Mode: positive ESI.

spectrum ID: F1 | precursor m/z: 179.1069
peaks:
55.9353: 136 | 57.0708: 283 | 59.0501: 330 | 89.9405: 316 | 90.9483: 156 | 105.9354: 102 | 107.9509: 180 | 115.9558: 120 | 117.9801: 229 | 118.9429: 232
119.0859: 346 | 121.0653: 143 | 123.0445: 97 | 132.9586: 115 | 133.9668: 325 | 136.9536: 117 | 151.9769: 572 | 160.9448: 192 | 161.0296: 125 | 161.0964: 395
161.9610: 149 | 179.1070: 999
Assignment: C11H15O2+; most likely C11H14O2 as [M+H]+. No structure assigned. tR 94 s.

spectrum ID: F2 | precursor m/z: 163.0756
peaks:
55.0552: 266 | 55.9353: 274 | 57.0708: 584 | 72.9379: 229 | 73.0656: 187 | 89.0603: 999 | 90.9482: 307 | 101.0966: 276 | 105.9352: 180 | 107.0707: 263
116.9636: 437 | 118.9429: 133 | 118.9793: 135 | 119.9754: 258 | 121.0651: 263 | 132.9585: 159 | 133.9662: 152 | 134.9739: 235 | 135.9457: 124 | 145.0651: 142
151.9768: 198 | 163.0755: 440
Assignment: C10H11O2+; most likely C10H10O2 as [M+H]+. No structure assigned. Much of the strong signal is not assigned to this ion. tR 94 s.

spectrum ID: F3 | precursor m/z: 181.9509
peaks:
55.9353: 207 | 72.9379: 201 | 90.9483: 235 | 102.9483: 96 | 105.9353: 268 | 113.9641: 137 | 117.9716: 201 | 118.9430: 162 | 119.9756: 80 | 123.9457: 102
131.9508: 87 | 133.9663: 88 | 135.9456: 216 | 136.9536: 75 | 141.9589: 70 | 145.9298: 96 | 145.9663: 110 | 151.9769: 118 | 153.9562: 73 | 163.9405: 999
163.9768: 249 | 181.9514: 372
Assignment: Likely inorganic or metal-containing ion. Confidence 0.80. tR 93 s.

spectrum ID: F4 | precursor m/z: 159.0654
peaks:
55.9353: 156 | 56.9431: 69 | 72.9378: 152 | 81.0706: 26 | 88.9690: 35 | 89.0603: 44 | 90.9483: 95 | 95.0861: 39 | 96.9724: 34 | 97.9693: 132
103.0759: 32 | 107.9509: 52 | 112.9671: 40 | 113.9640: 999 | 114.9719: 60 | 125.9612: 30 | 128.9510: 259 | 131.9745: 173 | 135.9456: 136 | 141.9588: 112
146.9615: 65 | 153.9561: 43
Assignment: C7H11O4+; most likely C7H10O4 as [M+H]+. No structure assigned. Much of the strong signal is not assigned to this ion. tR 93 s.

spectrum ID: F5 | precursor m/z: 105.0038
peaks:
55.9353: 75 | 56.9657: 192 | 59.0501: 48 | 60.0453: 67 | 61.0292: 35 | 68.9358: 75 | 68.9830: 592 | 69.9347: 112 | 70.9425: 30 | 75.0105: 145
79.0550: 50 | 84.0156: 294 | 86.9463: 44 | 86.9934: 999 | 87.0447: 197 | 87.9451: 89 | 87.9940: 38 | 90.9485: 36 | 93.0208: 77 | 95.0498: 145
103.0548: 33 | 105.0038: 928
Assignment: Neutral losses: H2O to 86.9934, 2 H2O to 68.9830. tR 93 s.

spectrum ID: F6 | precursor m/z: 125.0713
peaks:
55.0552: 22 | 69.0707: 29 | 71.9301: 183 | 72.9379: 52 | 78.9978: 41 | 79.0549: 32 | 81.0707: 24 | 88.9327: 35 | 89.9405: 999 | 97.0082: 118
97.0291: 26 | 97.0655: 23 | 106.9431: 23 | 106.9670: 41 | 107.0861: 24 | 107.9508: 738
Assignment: Tentative composition C6H9N2O+. The call may need more than this one scan. Much of the strong signal is not assigned to this ion. tR 94 s.

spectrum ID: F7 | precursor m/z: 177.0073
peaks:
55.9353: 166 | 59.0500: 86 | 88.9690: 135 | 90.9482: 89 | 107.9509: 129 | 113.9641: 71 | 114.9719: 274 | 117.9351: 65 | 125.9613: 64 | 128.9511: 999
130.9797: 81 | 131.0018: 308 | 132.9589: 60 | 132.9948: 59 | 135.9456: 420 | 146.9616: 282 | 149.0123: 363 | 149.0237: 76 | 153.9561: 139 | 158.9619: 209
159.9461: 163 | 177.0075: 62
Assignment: Likely inorganic or metal-containing ion. Confidence 0.80. tR 94 s.

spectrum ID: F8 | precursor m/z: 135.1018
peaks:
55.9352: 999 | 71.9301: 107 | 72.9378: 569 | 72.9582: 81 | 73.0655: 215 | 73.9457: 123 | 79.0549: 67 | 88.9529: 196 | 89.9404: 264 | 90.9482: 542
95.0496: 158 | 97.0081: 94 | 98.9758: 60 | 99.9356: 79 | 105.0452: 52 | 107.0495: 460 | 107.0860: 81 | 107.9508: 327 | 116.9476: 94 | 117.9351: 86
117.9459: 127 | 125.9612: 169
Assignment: C6H15O3+; most likely C6H14O3 as [M+H]+. No structure assigned. Much of the strong signal is not assigned to this ion. tR 95 s.

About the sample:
Organism or sample type: Mus musculus
MS platform: Q-Exactive
Study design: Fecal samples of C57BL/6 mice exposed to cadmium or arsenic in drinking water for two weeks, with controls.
Sample metadata: material: feces; time: 2 weeks exposure; method: nanoLC Q-Exactive positive DDA; strain: C57BL/6; medium: drinking water
Title: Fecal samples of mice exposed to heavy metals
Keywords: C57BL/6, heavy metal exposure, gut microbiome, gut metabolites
